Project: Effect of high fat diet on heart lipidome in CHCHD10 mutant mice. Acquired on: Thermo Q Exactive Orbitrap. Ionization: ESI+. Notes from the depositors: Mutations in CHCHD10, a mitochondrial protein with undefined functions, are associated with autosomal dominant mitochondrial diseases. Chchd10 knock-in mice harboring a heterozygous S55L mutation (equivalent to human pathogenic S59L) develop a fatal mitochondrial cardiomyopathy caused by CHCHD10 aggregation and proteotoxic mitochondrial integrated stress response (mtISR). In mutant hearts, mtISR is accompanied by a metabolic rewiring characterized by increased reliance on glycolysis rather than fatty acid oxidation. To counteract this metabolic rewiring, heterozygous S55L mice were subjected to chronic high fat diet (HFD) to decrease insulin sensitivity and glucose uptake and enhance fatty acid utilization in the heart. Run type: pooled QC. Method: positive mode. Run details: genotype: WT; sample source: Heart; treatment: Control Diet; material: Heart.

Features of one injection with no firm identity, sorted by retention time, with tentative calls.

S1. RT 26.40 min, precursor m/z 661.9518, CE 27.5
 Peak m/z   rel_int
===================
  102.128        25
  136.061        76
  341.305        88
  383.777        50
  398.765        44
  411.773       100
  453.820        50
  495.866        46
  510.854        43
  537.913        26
By mass alone: 136.061 C5H6N5+, 102.128 C6H16N+. Often a marker: 136.061 (protonated adenine); isomers are possible.

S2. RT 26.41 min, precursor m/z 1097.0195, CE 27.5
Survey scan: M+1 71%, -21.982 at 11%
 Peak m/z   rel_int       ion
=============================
   71.086        27  C5H11+
   81.070        27   C6H9+
   83.086        38  C6H11+
   95.085        75  C7H11+
   97.101        45  C7H13+
  109.101        66  C8H13+
  121.101        27  C9H13+
  601.519       100
  797.735        42 C53H97O4+
  799.750        64 C53H99O4+
Composition C71H134NO6+; not identified further.

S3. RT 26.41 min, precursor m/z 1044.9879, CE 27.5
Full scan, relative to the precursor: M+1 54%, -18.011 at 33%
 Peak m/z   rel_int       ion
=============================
   57.070        31   C4H9+
   71.086        38  C5H11+
   81.070        71   C6H9+
   83.086        78  C6H11+
   88.112       100
   95.086        95  C7H11+
   97.101        41  C7H13+
  102.128        34
  109.101        32  C8H13+
  689.636        34
Tentative composition C67H130NO6+.

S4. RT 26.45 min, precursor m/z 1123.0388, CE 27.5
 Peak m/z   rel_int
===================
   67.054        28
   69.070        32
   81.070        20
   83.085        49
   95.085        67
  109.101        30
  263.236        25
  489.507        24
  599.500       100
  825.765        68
By mass alone: 109.101 C8H13+, 95.085 C7H11+, 83.085 C6H11+, 81.070 C6H9+, 69.070 C5H9+, 67.054 C5H7+.

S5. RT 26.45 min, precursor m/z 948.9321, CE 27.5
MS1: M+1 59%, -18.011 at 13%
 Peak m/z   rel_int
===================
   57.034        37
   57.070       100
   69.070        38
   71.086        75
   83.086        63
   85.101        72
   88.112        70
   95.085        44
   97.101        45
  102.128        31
By mass alone: 102.128 C6H16N+, 97.101 C7H13+, 95.085 C7H11+, 88.112 C5H14N+, 85.101 C6H13+, 83.086 C6H11+, 71.086 C5H11+, 69.070 C5H9+, 57.070 C4H9+, 57.034 C3H5O+.

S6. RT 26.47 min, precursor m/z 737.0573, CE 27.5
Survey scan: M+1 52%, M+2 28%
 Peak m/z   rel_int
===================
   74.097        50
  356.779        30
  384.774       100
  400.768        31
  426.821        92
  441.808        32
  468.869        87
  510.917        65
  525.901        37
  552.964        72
By mass alone: 74.097 C4H12N+.

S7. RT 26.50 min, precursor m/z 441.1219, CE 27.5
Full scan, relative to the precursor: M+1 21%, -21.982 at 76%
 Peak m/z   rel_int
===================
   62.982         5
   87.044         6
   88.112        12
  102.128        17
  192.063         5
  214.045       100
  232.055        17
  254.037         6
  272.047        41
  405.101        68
Precursor loses 2 H2O to 405.101. By mass alone: 102.128 C6H16N+, 88.112 C5H14N+, 87.044 C4H7O2+.

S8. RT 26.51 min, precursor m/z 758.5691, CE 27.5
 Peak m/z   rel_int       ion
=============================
   88.112         4
   91.058         5
  102.128         5 C6H16N+
  133.973         3
  167.055        20
  184.073       100
  225.042         5
  239.095         6
  299.061        22
  359.028        12
Likely formula C42H80NO8P ([M+H]+, ion C42H81NO8P+). Likely class: Glycerophospholipids. The spectrum may be mixed.

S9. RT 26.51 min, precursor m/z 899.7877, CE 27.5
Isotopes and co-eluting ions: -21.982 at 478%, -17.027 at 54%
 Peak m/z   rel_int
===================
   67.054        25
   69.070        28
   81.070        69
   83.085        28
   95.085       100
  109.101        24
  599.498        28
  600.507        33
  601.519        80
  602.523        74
Tentative composition C57H104NO6+.

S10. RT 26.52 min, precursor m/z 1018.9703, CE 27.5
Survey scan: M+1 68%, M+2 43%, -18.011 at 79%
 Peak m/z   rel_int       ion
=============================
   57.070        29   C4H9+
   81.070        53   C6H9+
   85.101        46  C6H13+
   88.112       100
   95.085        55  C7H11+
   97.101        49  C7H13+
  109.101        47  C8H13+
  661.611        19 C43H81O4+
  689.641        50 C45H85O4+
  719.693        21 C47H91O4+
Tentative composition C65H128NO6+. A better scan would help confirm this.

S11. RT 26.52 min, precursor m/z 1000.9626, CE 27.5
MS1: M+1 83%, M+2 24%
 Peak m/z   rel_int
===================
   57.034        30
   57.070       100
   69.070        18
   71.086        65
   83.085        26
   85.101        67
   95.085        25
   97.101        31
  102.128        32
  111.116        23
By mass alone: 111.116 C8H15+, 102.128 C6H16N+, 97.101 C7H13+, 95.085 C7H11+, 85.101 C6H13+, 83.085 C6H11+, 71.086 C5H11+, 69.070 C5H9+, 57.070 C4H9+, 57.034 C3H5O+.

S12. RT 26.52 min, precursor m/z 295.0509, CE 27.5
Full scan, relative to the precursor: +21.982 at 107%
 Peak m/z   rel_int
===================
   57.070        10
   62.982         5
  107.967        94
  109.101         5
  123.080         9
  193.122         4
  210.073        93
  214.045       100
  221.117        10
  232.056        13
By mass alone: 57.070 C4H9+.

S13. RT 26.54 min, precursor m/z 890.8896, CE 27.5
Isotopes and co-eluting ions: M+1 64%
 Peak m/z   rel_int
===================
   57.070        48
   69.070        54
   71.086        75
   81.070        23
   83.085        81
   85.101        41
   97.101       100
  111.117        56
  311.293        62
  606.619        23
By mass alone: 111.117 C8H15+, 97.101 C7H13+, 85.101 C6H13+, 83.085 C6H11+, 81.070 C6H9+, 71.086 C5H11+, 69.070 C5H9+, 57.070 C4H9+.

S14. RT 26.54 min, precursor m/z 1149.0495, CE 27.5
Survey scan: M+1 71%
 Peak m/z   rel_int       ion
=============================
   62.004        41
   81.070       100   C6H9+
   95.085        53  C7H11+
   97.101        53  C7H13+
  399.787        52
Likely formula C75H134O6 ([M+NH4]+, ion C75H138NO6+).

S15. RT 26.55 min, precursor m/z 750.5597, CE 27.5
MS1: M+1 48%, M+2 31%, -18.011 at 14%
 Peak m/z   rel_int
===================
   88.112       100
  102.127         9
By mass alone: 102.127 C6H16N+, 88.112 C5H14N+.
